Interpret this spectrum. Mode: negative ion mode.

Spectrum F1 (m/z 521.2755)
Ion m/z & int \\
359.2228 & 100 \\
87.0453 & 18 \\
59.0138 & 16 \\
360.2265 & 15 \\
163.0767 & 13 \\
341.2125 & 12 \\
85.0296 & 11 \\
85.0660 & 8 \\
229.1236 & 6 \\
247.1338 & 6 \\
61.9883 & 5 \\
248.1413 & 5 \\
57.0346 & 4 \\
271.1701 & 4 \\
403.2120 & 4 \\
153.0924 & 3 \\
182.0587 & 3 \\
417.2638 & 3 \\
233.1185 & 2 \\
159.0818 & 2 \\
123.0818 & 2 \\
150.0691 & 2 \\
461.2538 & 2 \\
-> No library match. No confident formula. Mass differences fit C6H10O5 to 359.2228, C6H12O6 to 341.2125. Small ions: 87.0453 C4H7O2-, 85.0660 C5H9O-, 85.0296 C4H5O2-, 59.0138 C2H3O2-. Energy setting: 27.5.

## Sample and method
Source given for the study: Hypericum longistylum
Acquired on: Q Exactive
Data set: Reference metabolome of Hypericum longistylum, several tissues, redundant spectra removed
